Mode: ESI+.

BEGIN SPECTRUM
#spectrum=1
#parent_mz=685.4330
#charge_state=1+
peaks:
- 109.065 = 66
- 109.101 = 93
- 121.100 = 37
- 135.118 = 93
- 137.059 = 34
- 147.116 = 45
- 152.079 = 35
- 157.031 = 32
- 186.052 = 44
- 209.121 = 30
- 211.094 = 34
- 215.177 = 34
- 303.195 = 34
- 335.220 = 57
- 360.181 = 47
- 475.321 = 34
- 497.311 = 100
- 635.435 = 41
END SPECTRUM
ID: Low-mass fragments fit 109.101 C8H13+. Retention 13.8 min.

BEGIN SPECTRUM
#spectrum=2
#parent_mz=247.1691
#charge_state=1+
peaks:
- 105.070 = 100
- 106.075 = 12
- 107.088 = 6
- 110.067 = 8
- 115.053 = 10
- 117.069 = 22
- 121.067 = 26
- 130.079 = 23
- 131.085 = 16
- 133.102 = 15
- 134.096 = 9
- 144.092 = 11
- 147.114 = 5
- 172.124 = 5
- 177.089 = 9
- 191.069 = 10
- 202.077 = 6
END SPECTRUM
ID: Best ion formula, uncertain: C16H23O2+. Confidence 0.80. Retention 13.9 min.
Peaks:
- 177.089: C11H13O2+
- 131.085: C10H11+
- 117.069: C9H9+
- 115.053: C9H7+
- 105.070: C8H9+

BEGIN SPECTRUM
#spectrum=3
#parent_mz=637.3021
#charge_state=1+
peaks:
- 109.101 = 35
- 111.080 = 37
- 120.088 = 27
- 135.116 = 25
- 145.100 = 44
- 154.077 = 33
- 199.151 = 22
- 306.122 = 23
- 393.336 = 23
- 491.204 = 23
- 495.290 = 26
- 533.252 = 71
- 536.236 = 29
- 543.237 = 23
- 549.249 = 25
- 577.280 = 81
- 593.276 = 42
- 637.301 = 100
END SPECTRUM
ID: Precursor loses C2H4O2 to 577.280. Low-mass fragments fit 135.116 C10H15+, 109.101 C8H13+. Retention 13.9 min.

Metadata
Sample origin: Oldenlandia diffusa
MS platform: 6545 Q-TOF LC/MS
Preparation in this study: 50% ethanol extract; LC-Q-TOF (Agilent 6545), positive ion mode, data-dependent acquisition.
This injection: extract: 50% ethanol; material: herbal medicine (traditional Chinese medicine) extract
Data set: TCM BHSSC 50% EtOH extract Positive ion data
Tags: TCM, 50% EtOH extract
MassIVE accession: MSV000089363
